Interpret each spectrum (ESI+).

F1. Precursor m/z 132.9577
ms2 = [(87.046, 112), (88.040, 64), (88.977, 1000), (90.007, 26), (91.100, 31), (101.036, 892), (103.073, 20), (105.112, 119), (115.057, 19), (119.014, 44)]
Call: Likely inorganic or metal-containing ion. A better scan would help confirm this. Confidence 0.68. Elutes at 14.0 min.

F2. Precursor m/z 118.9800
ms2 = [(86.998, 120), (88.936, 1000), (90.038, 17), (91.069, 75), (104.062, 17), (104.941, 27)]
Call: Likely inorganic or metal-containing ion. A better scan would help confirm this. Confidence 0.77. Elutes at 14.0 min.

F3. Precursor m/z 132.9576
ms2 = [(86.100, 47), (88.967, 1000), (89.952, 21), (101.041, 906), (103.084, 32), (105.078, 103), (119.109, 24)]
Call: Likely inorganic or metal-containing ion. A better scan would help confirm this. Confidence 0.74. Elutes at 14.0 min.

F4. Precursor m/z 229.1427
ms2 = [(83.103, 48), (101.138, 36), (111.119, 65), (117.076, 17), (129.069, 358, "C10H9+"), (141.042, 48), (145.150, 11), (147.057, 490), (173.144, 21), (183.037, 17), (185.047, 25), (186.127, 11), (187.116, 52), (193.102, 119), (197.029, 84), (198.113, 18), (198.984, 91), (201.020, 33), (202.084, 17), (211.133, 1000, "C12H19O3+ (loss of H2O)"), (214.057, 13)]
Call: Tentative composition C12H21O4+. A better scan would help confirm this. Confidence 0.81. Elutes at 14.0 min.

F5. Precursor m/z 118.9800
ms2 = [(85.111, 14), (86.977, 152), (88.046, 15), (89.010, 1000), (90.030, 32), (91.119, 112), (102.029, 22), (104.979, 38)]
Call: Likely inorganic or metal-containing ion. A better scan would help confirm this. Confidence 0.78. Elutes at 14.1 min.

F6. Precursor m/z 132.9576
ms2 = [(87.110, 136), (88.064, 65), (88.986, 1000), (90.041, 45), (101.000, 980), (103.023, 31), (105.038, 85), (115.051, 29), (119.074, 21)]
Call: Likely inorganic or metal-containing ion. A better scan would help confirm this. Confidence 0.74. Elutes at 14.1 min.

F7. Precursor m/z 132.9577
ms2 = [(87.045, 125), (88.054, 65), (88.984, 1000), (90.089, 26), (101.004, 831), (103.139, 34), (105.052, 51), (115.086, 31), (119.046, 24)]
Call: Likely inorganic or metal-containing ion. A better scan would help confirm this. Confidence 0.68. Elutes at 14.1 min.

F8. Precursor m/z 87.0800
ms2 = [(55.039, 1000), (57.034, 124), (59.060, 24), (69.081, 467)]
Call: Tentative composition C5H11O+. A better scan would help confirm this. Some main peaks are unassigned, so the spectrum may be mixed. Elutes at 14.1 min.

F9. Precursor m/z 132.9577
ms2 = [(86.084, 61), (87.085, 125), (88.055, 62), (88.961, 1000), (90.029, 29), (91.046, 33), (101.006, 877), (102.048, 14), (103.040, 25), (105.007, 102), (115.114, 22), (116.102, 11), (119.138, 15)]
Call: Likely inorganic or metal-containing ion. A better scan would help confirm this. Confidence 0.73. Elutes at 14.1 min.

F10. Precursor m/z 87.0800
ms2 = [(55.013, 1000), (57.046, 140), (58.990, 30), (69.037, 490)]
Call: Tentative composition C5H11O+. A better scan would help confirm this. Some main peaks are unassigned, so the spectrum may be mixed. Elutes at 14.1 min.

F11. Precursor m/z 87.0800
ms2 = [(55.055, 1000, "C4H7+ (loss of CH4O)"), (57.041, 117), (59.069, 30), (69.059, 551)]
Call: Ion C5H11O+, likely [M+H]+ of C5H10O; structure open. A better scan would help confirm this. Confidence 0.77. Elutes at 14.1 min.
Structure candidates for C5H10O [M+H]+, most likely first: 2-Pentanone, CCCC(C)=O (0.28); 3-Pentanone, CCC(=O)CC (0.03); 2-methylbutanal, CCC(C)C=O (0.03); none of these (0.66)

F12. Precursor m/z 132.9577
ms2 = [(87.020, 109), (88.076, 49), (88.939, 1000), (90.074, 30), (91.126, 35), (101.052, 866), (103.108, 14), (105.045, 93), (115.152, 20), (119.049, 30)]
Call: Likely inorganic or metal-containing ion. A better scan would help confirm this. Confidence 0.62. Elutes at 14.1 min.

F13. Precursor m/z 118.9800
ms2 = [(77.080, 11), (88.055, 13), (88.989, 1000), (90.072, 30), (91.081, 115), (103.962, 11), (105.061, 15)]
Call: Likely inorganic or metal-containing ion. A better scan would help confirm this. Confidence 0.78. Elutes at 14.1 min.

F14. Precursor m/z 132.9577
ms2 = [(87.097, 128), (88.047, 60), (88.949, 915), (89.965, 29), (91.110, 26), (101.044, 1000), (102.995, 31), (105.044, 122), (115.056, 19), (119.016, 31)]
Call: Likely inorganic or metal-containing ion. A better scan would help confirm this. Confidence 0.73. Elutes at 14.1 min.

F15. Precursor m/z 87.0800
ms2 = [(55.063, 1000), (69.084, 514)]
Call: Tentative composition C5H11O+. A better scan would help confirm this. Some main peaks are unassigned, so the spectrum may be mixed. Elutes at 14.1 min.

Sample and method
Species: Homo sapiens
Acquired on: LTQ Orbitrap Velos (Thermo Scientific)
Sample: material: maternal plasma
Project: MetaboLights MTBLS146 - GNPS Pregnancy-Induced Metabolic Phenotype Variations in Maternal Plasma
Tags: Homo sapiens
